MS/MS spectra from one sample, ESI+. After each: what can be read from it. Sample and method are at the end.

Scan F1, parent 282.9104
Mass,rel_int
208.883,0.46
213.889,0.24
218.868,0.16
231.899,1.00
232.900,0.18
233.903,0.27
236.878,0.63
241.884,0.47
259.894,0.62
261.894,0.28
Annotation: Likely inorganic or metal-containing ion. Confidence 0.80. Elutes at 469 s.

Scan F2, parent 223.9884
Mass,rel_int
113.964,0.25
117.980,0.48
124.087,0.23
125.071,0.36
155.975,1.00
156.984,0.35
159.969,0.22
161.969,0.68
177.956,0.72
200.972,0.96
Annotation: Likely inorganic or metal-containing ion. Confidence 0.80. Elutes at 468 s.

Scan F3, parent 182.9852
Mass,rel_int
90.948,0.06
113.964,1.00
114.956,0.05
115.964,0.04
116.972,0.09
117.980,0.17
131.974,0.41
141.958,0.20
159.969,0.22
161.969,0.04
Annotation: Likely inorganic or metal-containing ion. Confidence 0.80. Elutes at 470 s.

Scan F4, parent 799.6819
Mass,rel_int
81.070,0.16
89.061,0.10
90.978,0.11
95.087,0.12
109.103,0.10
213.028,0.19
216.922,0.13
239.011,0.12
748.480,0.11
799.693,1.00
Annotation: Tentative composition C49H92NaO6+. This scan alone may not settle the call. Elutes at 464 s.

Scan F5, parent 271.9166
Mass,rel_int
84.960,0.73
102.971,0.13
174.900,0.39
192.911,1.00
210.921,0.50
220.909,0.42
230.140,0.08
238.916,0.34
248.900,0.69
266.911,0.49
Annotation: Likely inorganic or metal-containing ion. Confidence 0.80. Elutes at 471 s.

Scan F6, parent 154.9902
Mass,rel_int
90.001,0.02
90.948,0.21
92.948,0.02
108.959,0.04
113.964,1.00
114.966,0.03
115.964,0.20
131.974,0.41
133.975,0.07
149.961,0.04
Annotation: Likely inorganic or metal-containing ion. Confidence 0.80. Elutes at 469 s.

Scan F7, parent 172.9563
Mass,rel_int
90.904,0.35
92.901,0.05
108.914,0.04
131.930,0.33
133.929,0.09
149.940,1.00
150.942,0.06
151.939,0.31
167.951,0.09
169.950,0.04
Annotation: Likely inorganic or metal-containing ion. Confidence 0.80. Elutes at 469 s.

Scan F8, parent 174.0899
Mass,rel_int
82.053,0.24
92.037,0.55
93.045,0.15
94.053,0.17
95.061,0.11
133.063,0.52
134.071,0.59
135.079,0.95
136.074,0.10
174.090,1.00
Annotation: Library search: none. No formula scored well. By mass alone: 134.071 C7H8N3+, 95.061 C5H7N2+. Elutes at 460 s.

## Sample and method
Listed for the study as a whole: Homo sapiens, environmental samples
Instrument: Orbitrap (Q-Exactive)
Preparation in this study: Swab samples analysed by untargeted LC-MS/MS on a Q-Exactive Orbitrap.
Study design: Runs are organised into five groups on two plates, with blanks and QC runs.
Sample metadata: material: swab
Accession: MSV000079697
